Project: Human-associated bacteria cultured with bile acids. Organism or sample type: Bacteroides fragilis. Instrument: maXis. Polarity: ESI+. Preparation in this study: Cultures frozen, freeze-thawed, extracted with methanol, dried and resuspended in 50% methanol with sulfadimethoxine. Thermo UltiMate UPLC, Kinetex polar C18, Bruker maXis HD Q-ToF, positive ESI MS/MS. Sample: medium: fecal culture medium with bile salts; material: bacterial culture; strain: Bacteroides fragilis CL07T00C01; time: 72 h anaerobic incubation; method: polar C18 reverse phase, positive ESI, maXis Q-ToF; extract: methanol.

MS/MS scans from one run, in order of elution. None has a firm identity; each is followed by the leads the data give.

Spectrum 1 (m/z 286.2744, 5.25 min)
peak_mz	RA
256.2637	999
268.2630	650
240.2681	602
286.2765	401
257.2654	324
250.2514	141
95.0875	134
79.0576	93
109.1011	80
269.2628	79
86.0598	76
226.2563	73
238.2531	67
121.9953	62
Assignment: C17H36NO2+; most likely C17H35NO2 as [M+H]+. No structure assigned. Estimated probability 0.83.
Structure candidates for C17H35NO2 [M+H]+, most likely first: 3-dehydro-15-methylhexadecasphinganine, CC(C)CCCCCCCCCCCC(=O)C(N)CO 0.15 | 2-amino-1-hydroxyheptadecan-3-one, CCCCCCCCCCCCCCC(=O)C(N)CO 0.07 | other 0.78
Peaks: 86.0598 C4H8NO+ | 109.1011 C8H13+ | 238.2531 C16H32N+ loss of CH4O2 | 240.2681 C16H34N+ loss of CH2O2 | 256.2637 C16H34NO+ loss of CH2O | 268.2630 C17H34NO+ loss of H2O | 286.2765 precursor

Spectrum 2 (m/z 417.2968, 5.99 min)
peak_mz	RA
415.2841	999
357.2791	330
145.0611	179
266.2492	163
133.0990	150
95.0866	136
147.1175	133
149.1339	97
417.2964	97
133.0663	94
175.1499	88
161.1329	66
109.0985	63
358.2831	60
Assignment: Tentative composition C21H41N2O6+. A better scan would help confirm this.

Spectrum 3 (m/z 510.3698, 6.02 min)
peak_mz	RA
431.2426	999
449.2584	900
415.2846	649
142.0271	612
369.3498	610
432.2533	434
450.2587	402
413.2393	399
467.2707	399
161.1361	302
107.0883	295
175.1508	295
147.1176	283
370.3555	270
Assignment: Tentative composition C29H53NO4P+. A better scan would help confirm this. Some main peaks are unassigned, so the spectrum may be mixed.

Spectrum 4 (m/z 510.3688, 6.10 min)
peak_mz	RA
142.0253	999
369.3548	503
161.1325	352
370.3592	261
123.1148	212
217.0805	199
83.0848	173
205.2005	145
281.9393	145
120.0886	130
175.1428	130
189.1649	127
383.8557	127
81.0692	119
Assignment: Tentative composition C29H53NO4P+.

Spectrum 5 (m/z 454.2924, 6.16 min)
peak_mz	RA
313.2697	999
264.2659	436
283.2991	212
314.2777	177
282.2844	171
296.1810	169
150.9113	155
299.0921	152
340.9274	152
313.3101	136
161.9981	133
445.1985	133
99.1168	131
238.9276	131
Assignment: Tentative composition C21H45NO7P+.

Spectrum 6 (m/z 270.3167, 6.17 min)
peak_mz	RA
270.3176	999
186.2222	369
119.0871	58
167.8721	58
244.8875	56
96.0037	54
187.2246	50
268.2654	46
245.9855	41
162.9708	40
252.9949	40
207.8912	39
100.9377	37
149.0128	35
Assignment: Tentative composition C18H40N+.

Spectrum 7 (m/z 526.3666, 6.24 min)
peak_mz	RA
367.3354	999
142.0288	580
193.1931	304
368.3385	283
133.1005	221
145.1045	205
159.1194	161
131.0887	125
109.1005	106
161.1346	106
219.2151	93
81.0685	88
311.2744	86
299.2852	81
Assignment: No confident formula. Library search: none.

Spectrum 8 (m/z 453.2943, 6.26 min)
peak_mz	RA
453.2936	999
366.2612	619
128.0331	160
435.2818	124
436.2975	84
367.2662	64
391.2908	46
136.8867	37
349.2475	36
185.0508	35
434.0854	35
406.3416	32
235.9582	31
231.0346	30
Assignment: C22H42N2NaO6+; most likely C22H42N2O6 as [M+Na]+. No structure assigned. Class: Carboxylic acids and derivatives. A better scan would help confirm this. Estimated probability 0.91.
Structure candidates for C22H42N2O6 [M+Na]+, most likely first: N-3-hydroxy-13-methyl-hexadecanoyl glycyl-serine, CC(C)CCCCCCCCCCCC(O)CC(=O)NCC(=O)NC(CO)C(=O)O 0.30 | CCCCCCCCCCCCCCC(O)CC(=O)NCC(=O)NC(CO)C(=O)O (in silico) 0.04 | other 0.66
Peaks: 128.0331 C3H7NNaO3+ | 366.2612 C19H37NNaO4+ loss of C3H5NO2 | 435.2818 C22H40N2NaO5+ loss of H2O | 453.2936 precursor

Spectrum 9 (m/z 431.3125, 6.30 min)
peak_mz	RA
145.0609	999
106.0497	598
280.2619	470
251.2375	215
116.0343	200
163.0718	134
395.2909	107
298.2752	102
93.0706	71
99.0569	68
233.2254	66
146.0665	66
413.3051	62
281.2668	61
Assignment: Tentatively N-3-hydroxy-13-methyl-hexadecanoyl glycyl-serine, CC(C)CCCCCCCCCCCC(O)CC(=O)NCC(=O)NC(CO)C(=O)O or a related isomer (C22H42N2O6, [M+H]+). Class: Carboxylic acids and derivatives. Estimated probability 0.63.
Structure candidates for C22H42N2O6 [M+H]+, most likely first: N-3-hydroxy-13-methyl-hexadecanoyl glycyl-serine, CC(C)CCCCCCCCCCCC(O)CC(=O)NCC(=O)NC(CO)C(=O)O 0.63 | CCCCCCCCCCCCCCC(O)CC(=O)NCC(=O)NC(CO)C(=O)O (in silico) 0.04 | other 0.33
Peaks: 93.0706 C7H9+ | 106.0497 C3H8NO3+ | 116.0343 C4H6NO3+ | 145.0609 C5H9N2O3+ | 163.0718 C5H11N2O4+ | 233.2254 C17H29+ | 251.2375 C17H31O+ | 298.2752 C18H36NO2+ | 395.2909 C22H39N2O4+ loss of 2 H2O

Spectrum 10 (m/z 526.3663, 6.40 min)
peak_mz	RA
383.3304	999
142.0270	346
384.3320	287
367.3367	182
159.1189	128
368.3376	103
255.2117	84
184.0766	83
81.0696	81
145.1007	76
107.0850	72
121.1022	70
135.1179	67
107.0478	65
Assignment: Tentative composition C26H57NO5PS+. A better scan would help confirm this. Estimated probability 0.52.
Structure candidates for C26H56NO5PS [M+H]+, most likely first: CCCCCCCCCCCCCCCCSCC(COC)COP(=O)([O-])OCC[N+](C)(C)C 0.21 | other 0.79
Peaks: 81.0696 C6H9+ | 107.0850 C8H11+ | 121.1022 C9H13+ | 135.1179 C10H15+ | 142.0270 C2H9NO4P+ | 145.1007 C11H13+ | 255.2117 C19H27+ | 368.3376 C23H46NS+

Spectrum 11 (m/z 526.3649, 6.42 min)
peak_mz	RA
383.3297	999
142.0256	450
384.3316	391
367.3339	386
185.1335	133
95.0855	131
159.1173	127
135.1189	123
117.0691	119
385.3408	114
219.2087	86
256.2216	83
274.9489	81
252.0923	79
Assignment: Fragments with one fitting formula: 159.1173 C12H15+, 95.0855 C7H11+. No confident formula. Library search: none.

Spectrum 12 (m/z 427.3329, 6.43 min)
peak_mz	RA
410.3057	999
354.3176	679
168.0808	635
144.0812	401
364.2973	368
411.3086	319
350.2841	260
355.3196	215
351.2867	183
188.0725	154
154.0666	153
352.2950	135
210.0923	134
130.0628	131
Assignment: Tentative composition C27H43N2O2+. A better scan would help confirm this. Estimated probability 0.83.
Peaks: 144.0812 C10H10N+ | 168.0808 C12H10N+ | 210.0923 C14H12NO+ | 350.2841 C25H36N+ loss of C2H7NO2 | 354.3176 C25H40N+ loss of C2H3NO2 | 410.3057 C27H40NO2+ loss of NH3

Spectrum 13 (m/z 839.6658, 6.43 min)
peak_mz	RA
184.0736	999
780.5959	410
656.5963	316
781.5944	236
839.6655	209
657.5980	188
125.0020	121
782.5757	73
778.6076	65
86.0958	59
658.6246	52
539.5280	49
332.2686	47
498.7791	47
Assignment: Tentative composition C48H92N2O7P+. Estimated probability 0.64.
Peaks: 86.0958 C5H12N+ | 184.0736 C5H15NO4P+ | 658.6246 C40H85NO3P+ | 780.5959 C45H83NO7P+ loss of C3H9N | 839.6655 precursor

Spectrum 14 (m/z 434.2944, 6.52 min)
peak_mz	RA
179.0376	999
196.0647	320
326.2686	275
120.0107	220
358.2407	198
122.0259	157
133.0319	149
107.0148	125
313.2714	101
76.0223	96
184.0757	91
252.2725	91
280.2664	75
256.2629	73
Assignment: C22H44NO5S+; most likely C22H43NO5S as [M+H]+. No structure assigned. Class: Carboxylic acids and derivatives. Estimated probability 0.82.
Structure candidates for C22H43NO5S [M+H]+, most likely first: CCCCCCCCCCCCCCCC(=O)NC(CSCC(O)CO)C(=O)O 0.32 | CCCCCCCCCCCCCCCC(=O)NC(CSC(C)C(O)O)C(=O)O 0.10 | CCCCCCCCCCCCCCCC(=O)NC(CSC(CO)CO)C(=O)O 0.03 | 4-ethylsulfonyl-2-(hexadecanoylamino)butanoic acid, CCCCCCCCCCCCCCCC(=O)NC(CCS(=O)(=O)CC)C(=O)O 0.03 | other 0.52
Peaks: 76.0223 C2H6NS+ | 120.0107 C3H6NO2S+ | 133.0319 C5H9O2S+ | 179.0376 C6H11O4S+ | 196.0647 C6H14NO4S+ | 256.2629 C16H34NO+ | 326.2686 C19H36NO3+ | 358.2407 C19H36NO3S+ loss of C3H8O2

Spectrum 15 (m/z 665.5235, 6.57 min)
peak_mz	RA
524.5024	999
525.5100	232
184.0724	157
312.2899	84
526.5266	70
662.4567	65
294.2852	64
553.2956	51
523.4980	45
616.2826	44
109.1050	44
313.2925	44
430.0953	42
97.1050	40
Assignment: Tentative composition C35H74N2O7P+. Estimated probability 0.68.
Peaks: 184.0724 C9H12O4+• | 312.2899 C19H38NO2+ | 524.5024 C33H66NO3+

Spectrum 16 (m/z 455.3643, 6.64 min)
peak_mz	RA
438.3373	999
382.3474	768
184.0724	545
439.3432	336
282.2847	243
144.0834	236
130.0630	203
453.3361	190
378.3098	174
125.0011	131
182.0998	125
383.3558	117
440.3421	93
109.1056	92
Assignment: Neutral losses: NH3 to 438.3373. No confident formula. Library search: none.

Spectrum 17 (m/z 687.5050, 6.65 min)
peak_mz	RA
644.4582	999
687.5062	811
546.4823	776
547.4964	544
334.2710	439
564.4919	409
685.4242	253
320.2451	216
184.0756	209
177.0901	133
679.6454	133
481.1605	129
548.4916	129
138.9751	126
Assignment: Tentative composition C37H72N2O7P+. A better scan would help confirm this.

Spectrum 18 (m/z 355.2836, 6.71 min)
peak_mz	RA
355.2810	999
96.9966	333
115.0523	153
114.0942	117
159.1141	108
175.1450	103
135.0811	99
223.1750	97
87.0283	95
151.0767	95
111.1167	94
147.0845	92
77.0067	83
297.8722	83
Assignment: Fragments with one fitting formula: 151.0767 C9H11O2+, 135.0811 C9H11O+, 111.1167 C8H15+. No confident formula. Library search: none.

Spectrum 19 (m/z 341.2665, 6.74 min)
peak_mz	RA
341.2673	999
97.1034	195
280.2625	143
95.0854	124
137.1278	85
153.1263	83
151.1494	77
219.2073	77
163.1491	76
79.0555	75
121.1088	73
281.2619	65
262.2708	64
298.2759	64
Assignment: Tentative composition C20H37O4+. A better scan would help confirm this.

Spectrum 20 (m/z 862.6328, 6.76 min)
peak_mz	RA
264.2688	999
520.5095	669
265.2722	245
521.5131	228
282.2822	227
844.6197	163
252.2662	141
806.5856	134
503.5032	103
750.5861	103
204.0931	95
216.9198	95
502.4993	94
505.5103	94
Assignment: Tentative composition C50H89NO8P+. A better scan would help confirm this. Estimated probability 0.75.
Peaks: 264.2688 C18H34N+ | 502.4993 C34H64NO+ | 520.5095 C34H66NO2+ | 844.6197 C50H87NO7P+ loss of H2O

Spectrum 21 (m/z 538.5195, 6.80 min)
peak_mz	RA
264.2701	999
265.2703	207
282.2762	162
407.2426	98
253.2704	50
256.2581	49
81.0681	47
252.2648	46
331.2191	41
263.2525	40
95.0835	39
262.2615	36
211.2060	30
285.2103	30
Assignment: Tentatively the lipid Cer 34:1;O2 (C34H67NO3, [M+H]+). A better scan would help confirm this. Estimated probability 0.52.
Peaks: 264.2701 C18H34N+

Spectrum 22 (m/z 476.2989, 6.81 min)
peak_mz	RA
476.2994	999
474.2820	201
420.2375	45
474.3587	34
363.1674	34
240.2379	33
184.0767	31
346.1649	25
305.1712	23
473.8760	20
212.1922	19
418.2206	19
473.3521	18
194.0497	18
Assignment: Tentative composition C25H43NNaO6+. A better scan would help confirm this.

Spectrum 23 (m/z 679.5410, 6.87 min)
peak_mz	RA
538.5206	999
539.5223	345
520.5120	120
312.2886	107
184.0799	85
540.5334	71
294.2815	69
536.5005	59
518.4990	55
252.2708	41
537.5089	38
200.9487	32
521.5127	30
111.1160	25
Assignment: C36H76N2O7P+; most likely C36H75N2O7P as [M+H]+. No structure assigned. Class: Organic phosphoric acids and derivatives. Estimated probability 0.94.
Peaks: 252.2708 C17H34N+ | 294.2815 C19H36NO+ | 312.2886 C19H38NO2+ | 520.5120 C34H66NO2+ | 538.5206 C34H68NO3+ | 540.5334 C34H70NO3+

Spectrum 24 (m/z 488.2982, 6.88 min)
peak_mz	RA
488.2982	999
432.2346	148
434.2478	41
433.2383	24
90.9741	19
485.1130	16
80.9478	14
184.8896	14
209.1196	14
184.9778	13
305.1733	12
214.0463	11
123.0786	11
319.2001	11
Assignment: Tentative composition C26H43NNaO6+. Estimated probability 0.57.
Peaks: 123.0786 C6H12NaO+ | 305.1733 C16H26NaO4+ | 432.2346 C22H35NNaO6+ loss of C4H8 | 488.2982 precursor

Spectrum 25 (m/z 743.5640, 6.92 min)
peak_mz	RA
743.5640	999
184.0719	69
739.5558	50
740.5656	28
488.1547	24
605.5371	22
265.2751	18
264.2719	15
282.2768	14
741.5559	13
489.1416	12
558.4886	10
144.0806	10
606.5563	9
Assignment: Fragments with one fitting formula: 144.0806 C10H10N+. No confident formula. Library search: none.
